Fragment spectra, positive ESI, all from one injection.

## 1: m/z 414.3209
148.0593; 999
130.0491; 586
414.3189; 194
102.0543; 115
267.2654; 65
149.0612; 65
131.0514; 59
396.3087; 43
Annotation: Likely Glu-C18:0, CCCCCCCCCCCCCCCCCC(=O)NC(CCC(=O)O)C(=O)O or a close isomer (C23H43NO5, [M+H]+). Likely class: Carboxylic acids and derivatives. Elutes at 7.1 min.
Structure candidates for C23H43NO5 [M+H]+, most likely first: Glu-C18:0, CCCCCCCCCCCCCCCCCC(=O)NC(CCC(=O)O)C(=O)O, p=89%; not listed, p=11%
Fragment ions: 102.0543 = C4H8NO2+; 130.0491 = C5H8NO3+; 148.0593 = C5H10NO4+; 267.2654 = C18H35O+; 396.3087 = C23H42NO4+ (loss of H2O); 414.3189 = precursor

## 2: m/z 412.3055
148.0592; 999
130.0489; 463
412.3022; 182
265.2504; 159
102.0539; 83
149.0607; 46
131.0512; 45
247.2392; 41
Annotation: A weak lead: FA 18:1 amide of glutamic acid, C23H41NO5, [M+H]+. Elutes at 6.7 min.
Fragment ions: 102.0539 = C4H8NO2+; 130.0489 = C5H8NO3+; 148.0592 = C5H10NO4+; 247.2392 = C18H31+; 265.2504 = C18H33O+; 412.3022 = precursor

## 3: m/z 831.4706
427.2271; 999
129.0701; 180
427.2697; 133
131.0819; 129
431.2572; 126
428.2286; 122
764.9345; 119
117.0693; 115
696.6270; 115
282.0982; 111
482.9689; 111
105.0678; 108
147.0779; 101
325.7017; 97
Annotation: Ion formula probably C40H72NaO16+. Elutes at 4.1 min.
Fragment ions: 117.0693 = C9H9+; 129.0701 = C10H9+; 427.2697 = C23H39O7+

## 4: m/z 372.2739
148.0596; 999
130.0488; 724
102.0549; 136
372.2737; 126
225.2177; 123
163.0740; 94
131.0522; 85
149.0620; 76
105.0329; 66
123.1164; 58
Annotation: [M+H]+ of C20H37NO5; a weak lead is 2-(pentadecanoylamino)pentanedioic acid, CCCCCCCCCCCCCCC(=O)NC(CCC(=O)O)C(=O)O or something close to it. This structure is predicted, not taken from a compound database. Likely class: Carboxylic acids and derivatives. Elutes at 6.2 min.
Structure candidates for C20H37NO5 [M+H]+, most likely first: 2-(pentadecanoylamino)pentanedioic acid, CCCCCCCCCCCCCCC(=O)NC(CCC(=O)O)C(=O)O (in silico), p=51%; not listed, p=49%
Fragment ions: 102.0549 = C4H8NO2+; 105.0329 = C7H5O+; 123.1164 = C9H15+; 130.0488 = C5H8NO3+; 148.0596 = C5H10NO4+; 163.0740 = C10H11O2+; 225.2177 = C15H29O+; 372.2737 = precursor

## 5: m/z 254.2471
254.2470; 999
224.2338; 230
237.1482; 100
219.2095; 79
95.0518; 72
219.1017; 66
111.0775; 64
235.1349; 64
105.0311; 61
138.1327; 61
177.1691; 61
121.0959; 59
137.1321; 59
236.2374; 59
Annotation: Ion formula probably C16H32NO+. This ion alone may not settle the call. Elutes at 4.8 min.

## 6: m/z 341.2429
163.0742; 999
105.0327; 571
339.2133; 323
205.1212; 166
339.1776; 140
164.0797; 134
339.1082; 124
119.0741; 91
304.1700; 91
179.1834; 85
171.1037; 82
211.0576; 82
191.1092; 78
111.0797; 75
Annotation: Ion formula probably C18H33N2O4+. This ion alone may not settle the call. Elutes at 4.9 min.
Fragment ions: 105.0327 = C7H5O+; 111.0797 = C7H11O+; 163.0742 = C10H11O2+

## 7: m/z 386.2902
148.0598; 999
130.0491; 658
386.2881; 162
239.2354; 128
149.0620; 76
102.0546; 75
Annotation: Likely N-Palmitoyl glutamic acid, CCCCCCCCCCCCCCCC(=O)NC(CCC(=O)O)C(=O)O or a close isomer (C21H39NO5, [M+H]+). Likely class: Carboxylic acids and derivatives. Elutes at 6.5 min.
Structure candidates for C21H39NO5 [M+H]+, most likely first: N-Palmitoyl glutamic acid, CCCCCCCCCCCCCCCC(=O)NC(CCC(=O)O)C(=O)O, p=86%; not listed, p=14%
Fragment ions: 102.0546 = C4H8NO2+; 130.0491 = C5H8NO3+; 148.0598 = C5H10NO4+; 239.2354 = C16H31O+; 386.2881 = precursor

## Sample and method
Source: Homo sapiens
Mass spectrometer: maXis
Material: skin swab
Data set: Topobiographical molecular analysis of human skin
